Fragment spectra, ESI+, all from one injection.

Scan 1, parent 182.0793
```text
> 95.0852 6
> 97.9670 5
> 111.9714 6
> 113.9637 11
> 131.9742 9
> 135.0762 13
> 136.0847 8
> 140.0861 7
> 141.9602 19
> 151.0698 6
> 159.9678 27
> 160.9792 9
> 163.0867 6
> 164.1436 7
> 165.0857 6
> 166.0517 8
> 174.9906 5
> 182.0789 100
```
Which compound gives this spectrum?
Small ions: 95.0852 C7H11+. No confident formula. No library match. RT = 33 s

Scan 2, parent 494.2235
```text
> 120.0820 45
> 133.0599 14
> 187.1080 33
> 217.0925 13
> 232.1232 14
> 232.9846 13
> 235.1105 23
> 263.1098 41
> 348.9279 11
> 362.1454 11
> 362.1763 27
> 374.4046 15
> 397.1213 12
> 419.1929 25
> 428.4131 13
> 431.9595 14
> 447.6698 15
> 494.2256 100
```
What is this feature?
Neutral losses: C2H5NO2 to 419.1929. Small ions: 120.0820 C8H10N+. Commonly read as 120.0820 (phenylalanine immonium), though other structures fit. No confident formula. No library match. RT = 115 s

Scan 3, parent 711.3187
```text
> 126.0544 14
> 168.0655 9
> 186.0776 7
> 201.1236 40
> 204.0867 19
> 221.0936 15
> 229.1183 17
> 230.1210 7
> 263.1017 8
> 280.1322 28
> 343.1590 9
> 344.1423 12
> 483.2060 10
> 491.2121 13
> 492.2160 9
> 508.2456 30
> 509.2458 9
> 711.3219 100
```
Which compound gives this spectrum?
Likely formula C31H46N6O13 ([M+H]+, ion C31H47N6O13+). A better scan would help confirm this. RT = 160 s.
Peak assignments: 711.3219: C31H47N6O13+ (precursor); 492.2160: C15H34N5O13+; 483.2060: C16H31N6O11+; 229.1183: C10H17N2O4+; 221.0936: C11H13N2O3+; 204.0867: C8H14NO5+; 201.1236: C9H17N2O3+; 168.0655: C8H10NO3+

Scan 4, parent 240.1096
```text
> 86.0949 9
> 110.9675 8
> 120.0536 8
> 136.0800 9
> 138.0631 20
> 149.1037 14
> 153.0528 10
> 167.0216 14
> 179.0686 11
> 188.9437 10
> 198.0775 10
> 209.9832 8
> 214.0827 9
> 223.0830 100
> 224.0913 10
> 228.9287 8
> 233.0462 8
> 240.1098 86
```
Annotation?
Neutral losses: NH3 to 223.0830. No confident formula. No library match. RT = 52 s

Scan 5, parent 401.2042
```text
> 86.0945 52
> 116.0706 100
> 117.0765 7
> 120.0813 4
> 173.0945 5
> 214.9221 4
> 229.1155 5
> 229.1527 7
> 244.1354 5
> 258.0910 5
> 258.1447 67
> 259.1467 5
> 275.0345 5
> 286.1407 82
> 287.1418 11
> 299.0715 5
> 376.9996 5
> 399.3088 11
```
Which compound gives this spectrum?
Likely formula C17H28N4O7 ([M+H]+, ion C17H29N4O7+). RT = 119 s.
Peak assignments: 286.1407: C12H20N3O5+ (C5H9NO2 lost); 258.1447: C11H20N3O4+ (C6H9NO3 lost); 244.1354: C15H18NO2+ (C2H11N3O5 lost); 229.1155: C5H17N4O6+ (C12H12O lost); 120.0813: C8H10N+; 116.0706: C5H10NO2+

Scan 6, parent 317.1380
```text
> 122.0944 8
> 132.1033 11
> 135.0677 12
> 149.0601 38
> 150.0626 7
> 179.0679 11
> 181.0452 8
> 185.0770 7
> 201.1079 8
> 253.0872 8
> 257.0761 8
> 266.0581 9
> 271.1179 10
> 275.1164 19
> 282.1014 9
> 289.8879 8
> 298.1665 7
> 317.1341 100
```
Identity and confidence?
Neutral losses: H2O + NH3 to 282.1014. No confident formula. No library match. RT = 125 s

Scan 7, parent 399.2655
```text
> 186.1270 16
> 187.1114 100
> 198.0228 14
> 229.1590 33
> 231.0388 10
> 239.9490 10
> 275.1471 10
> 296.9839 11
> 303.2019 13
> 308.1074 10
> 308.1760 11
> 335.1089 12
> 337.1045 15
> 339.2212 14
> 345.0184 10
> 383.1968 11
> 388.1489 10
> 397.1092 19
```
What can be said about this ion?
Best ion formula, uncertain: C24H35N2O3+. RT = 105 s

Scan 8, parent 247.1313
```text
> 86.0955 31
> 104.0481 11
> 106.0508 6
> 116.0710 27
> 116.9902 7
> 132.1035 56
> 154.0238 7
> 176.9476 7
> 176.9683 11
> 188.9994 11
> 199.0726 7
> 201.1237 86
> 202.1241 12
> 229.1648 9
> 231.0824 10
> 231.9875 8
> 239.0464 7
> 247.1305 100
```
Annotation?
Small ions: 106.0508 C3H8NO3+. No confident formula. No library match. RT = 46 s

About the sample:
Organism: Homo sapiens
Instrument: impact
Preparation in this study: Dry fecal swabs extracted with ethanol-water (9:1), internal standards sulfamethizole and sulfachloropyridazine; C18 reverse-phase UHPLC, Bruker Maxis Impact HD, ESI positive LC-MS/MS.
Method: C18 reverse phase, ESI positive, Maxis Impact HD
Extract: ethanol-water (9:1)
Clinical group: healthy
Time: day 18
Material: feces
Dataset: Malawi Legume Study
Keywords: Stool, metabolomics
